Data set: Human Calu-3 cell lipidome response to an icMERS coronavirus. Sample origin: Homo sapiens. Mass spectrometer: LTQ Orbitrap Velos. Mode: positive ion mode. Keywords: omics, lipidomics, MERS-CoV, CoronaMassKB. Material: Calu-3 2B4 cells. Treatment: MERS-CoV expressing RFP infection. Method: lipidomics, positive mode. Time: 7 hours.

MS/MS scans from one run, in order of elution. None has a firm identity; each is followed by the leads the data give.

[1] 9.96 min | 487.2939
431.233	14	C25H36O4P+ (loss of C4H8)
375.171	100	C21H28O4P+
319.108	19	C17H20O4P+
263.046	1
Assignment: [M+H]+ of C29H43O4P; best candidate, uncertain: CC(C)(C)c1cc2c(c(C(C)(C)C)c1)OP(=O)(O)Oc1c(cc(C(C)(C)C)cc1C(C)(C)C)C2. Class: Organic phosphoric acids and derivatives.
Structure candidates for C29H43O4P [M+H]+, most likely first: CC(C)(C)c1cc2c(c(C(C)(C)C)c1)OP(=O)(O)Oc1c(cc(C(C)(C)C)cc1C(C)(C)C)C2 54%; CC(C)(C)c1ccc2c(C(C)(C)C)c1Cc1c(C(C)(C)C)ccc(c1C(C)(C)C)OP(=O)(O)O2 4%; COP1(=O)Oc2c(cc(C(C)(C)C)cc2C(C)(C)C)-c2cc(C(C)(C)C)cc(C(C)(C)C)c2O1 4%; CC(C)(C)c1cc2c(c(C(C)(C)C)c1)Cc1c(cc(C(C)(C)C)cc1C(C)(C)C)OP(=O)(O)O2 4%; none of these 34%

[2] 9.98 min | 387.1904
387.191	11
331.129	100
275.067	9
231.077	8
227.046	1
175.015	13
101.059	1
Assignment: Mass differences fit C4H8 to 331.129. Formula candidates: C19H32O6P+, score 0.58; C24H28NaO3+, score 0.09. If C19H32O6P+: assigned ions: 331.129 C15H24O6P+, 275.067 C11H16O6P+, 231.077 C10H16O4P+, 175.015 C6H8O4P+. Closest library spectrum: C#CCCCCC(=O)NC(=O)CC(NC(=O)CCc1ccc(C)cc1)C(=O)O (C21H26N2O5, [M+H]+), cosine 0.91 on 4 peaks; too weak to name it.

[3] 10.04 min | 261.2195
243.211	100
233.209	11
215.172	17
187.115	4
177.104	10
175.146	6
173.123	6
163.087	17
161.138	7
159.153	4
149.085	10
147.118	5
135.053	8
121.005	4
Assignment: Ion formula probably C18H29O+.

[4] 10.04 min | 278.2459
278.248	39	C18H32NO+ precursor
262.224	100
261.220	31	C18H29O+ (loss of NH3)
244.213	53
243.210	15	C18H27+ (loss of H2O + NH3)
149.132	14	C11H17+
137.132	17	C10H17+
137.096	16	C9H13O+
135.116	16	C10H15+
123.116	23	C9H15+
121.101	23	C9H13+
109.101	33	C8H13+
107.085	14	C8H11+
95.085	41	C7H11+
Assignment: The ion is C18H32NO+. A better scan would help confirm this.

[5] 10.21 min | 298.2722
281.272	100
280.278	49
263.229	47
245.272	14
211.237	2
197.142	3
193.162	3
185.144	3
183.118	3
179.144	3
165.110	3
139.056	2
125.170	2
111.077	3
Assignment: Ion formula probably C18H36NO2+.

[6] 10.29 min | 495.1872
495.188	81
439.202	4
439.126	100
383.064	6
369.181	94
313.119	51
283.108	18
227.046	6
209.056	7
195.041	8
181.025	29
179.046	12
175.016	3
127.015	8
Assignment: Mass differences fit C4H8 to 439.126. Formula candidates: C26H33NaO6P+, score 0.09. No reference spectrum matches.

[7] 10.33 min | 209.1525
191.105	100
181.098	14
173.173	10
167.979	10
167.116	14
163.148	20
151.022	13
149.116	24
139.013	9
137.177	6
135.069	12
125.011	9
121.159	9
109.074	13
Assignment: The ion is C13H21O2+. A better scan would help confirm this. Much of the strong signal is not assigned to this ion.

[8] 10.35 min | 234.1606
234.161	100	C12H25ClNO+ precursor
198.185	21	C12H24NO+ (loss of HCl)
181.158	13
163.148	24
128.107	4	C7H14NO+
125.096	3	C8H13O+
121.101	5	C9H13+
114.091	6	C6H12NO+
111.080	4	C7H11O+
107.085	4	C8H11+
100.075	4	C5H10NO+
97.101	7	C7H13+
97.064	3	C6H9O+
95.085	3	C7H11+
Assignment: Ion formula probably C12H25ClNO+. A better scan would help confirm this.

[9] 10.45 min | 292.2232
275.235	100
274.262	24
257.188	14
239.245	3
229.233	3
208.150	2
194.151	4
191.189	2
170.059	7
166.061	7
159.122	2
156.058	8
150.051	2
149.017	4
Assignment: Ion formula probably C16H31NNaO2+. This ion alone may not settle the call. Much of the strong signal is not assigned to this ion.

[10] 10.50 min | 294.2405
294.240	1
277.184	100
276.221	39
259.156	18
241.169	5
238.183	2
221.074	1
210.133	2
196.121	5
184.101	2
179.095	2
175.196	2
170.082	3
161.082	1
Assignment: Ion formula probably C18H32NO2+. A better scan would help confirm this. Much of the strong signal is not assigned to this ion.

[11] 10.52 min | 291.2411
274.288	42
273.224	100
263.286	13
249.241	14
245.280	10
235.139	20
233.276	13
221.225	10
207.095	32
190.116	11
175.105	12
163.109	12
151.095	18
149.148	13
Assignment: Ion formula probably C18H31N2O+. A better scan would help confirm this. Much of the strong signal is not assigned to this ion.

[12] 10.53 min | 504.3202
487.295	19	C29H44O4P+ (loss of NH3)
431.232	67	C25H36O4P+ (loss of C4H11N)
375.170	100	C21H28O4P+
319.107	6	C17H20O4P+
316.223	1
210.109	1
128.953	2
Assignment: Ion formula probably C29H47NO4P+.
Structure candidates for C29H43O4P [M+NH4]+, most likely first: CC(C)(C)c1cc2c(c(C(C)(C)C)c1)OP(=O)(O)Oc1c(cc(C(C)(C)C)cc1C(C)(C)C)C2 47%; none of these 53%

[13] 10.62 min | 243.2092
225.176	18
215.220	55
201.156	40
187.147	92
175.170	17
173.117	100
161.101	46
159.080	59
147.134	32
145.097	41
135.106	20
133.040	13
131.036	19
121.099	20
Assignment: The ion is C18H27+. A better scan would help confirm this. Much of the strong signal is not assigned to this ion.

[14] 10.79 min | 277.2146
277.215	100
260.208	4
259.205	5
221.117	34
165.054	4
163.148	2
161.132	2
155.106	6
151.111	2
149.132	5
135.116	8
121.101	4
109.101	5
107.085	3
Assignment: Ion formula probably C18H29O2+.

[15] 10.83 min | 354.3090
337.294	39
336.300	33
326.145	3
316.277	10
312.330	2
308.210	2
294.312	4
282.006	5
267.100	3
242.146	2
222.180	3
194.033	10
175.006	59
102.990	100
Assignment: Likely siloxane background ion. A better scan would help confirm this.

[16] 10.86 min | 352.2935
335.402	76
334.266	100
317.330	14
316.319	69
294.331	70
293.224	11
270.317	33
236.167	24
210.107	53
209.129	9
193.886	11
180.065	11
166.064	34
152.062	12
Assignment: Ion formula probably C20H38N3O2+. A better scan would help confirm this. Much of the strong signal is not assigned to this ion.

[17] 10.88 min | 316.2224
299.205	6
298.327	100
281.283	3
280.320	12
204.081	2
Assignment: Ion formula probably C18H31NNaO2+. This ion alone may not settle the call. Much of the strong signal is not assigned to this ion.

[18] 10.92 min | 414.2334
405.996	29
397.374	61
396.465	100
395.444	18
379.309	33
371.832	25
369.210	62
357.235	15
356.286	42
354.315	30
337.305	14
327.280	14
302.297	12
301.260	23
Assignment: The ion is C21H33N3NaO4+. This ion alone may not settle the call.

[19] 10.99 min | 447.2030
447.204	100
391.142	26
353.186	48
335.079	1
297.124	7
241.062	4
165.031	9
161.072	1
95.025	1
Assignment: Mass differences fit C4H8 to 391.142. Formula candidates: C21H37O6P2+, score 0.39. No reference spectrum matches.

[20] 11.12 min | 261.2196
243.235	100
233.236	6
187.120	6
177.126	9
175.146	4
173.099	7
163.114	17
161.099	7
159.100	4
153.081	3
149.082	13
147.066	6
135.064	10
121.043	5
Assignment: Formula: undetermined. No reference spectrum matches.

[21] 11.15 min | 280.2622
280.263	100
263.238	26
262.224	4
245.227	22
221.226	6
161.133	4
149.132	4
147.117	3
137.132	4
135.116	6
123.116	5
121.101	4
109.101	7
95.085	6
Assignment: The ion is C18H34NO+.

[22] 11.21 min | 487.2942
431.233	15	C25H36O4P+ (loss of C4H8)
375.171	100	C21H28O4P+
319.108	17	C17H20O4P+
128.953	1
Assignment: [M+H]+ of C29H43O4P; best candidate, uncertain: CC(C)(C)c1cc2c(c(C(C)(C)C)c1)OP(=O)(O)Oc1c(cc(C(C)(C)C)cc1C(C)(C)C)C2.
Structure candidates for C29H43O4P [M+H]+, most likely first: CC(C)(C)c1cc2c(c(C(C)(C)C)c1)OP(=O)(O)Oc1c(cc(C(C)(C)C)cc1C(C)(C)C)C2 53%; CC(C)(C)c1ccc2c(C(C)(C)C)c1Cc1c(C(C)(C)C)ccc(c1C(C)(C)C)OP(=O)(O)O2 4%; COP1(=O)Oc2c(cc(C(C)(C)C)cc2C(C)(C)C)-c2cc(C(C)(C)C)cc(C(C)(C)C)c2O1 4%; CC(C)(C)c1cc2c(c(C(C)(C)C)c1)Cc1c(cc(C(C)(C)C)cc1C(C)(C)C)OP(=O)(O)O2 4%; none of these 35%

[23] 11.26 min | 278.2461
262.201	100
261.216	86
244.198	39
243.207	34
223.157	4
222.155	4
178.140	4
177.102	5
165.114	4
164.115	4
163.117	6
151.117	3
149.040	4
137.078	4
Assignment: Ion formula probably C18H32NO+. Much of the strong signal is not assigned to this ion.

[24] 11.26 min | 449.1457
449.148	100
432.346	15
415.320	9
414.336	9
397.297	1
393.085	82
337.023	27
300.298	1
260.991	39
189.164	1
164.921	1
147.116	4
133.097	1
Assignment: Mass differences fit C4H8 to 393.085. By mass alone: 147.116 C11H15+. Formula candidates: C20H25N4O6S+, score 0.41. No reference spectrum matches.

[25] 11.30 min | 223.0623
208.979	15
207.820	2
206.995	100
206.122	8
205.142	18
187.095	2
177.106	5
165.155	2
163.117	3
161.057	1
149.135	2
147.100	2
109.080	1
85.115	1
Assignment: Likely siloxane background ion. A better scan would help confirm this.

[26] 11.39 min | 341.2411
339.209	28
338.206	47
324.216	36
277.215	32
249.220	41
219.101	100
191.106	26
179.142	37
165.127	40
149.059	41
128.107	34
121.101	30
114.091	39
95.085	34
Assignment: Mass differences fit NH3 to 324.216. By mass alone: 165.127 C11H17O+, 128.107 C7H14NO+, 121.101 C9H13+, 114.091 C6H12NO+, 95.085 C7H11+. Formula: undetermined. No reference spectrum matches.

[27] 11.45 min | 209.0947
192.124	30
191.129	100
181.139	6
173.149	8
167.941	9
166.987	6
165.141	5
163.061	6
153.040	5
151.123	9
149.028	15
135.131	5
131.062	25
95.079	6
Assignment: Ion formula probably C15H13O+. A better scan would help confirm this. Much of the strong signal is not assigned to this ion.

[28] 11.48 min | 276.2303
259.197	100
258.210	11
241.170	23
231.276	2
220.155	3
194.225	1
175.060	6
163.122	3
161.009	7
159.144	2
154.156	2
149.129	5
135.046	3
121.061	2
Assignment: The ion is C18H30NO+. A better scan would help confirm this. Much of the strong signal is not assigned to this ion.

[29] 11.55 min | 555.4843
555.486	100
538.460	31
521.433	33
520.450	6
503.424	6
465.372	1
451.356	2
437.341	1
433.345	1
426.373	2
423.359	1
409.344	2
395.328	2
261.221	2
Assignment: Ion formula probably C36H63N2O2+. A better scan would help confirm this.
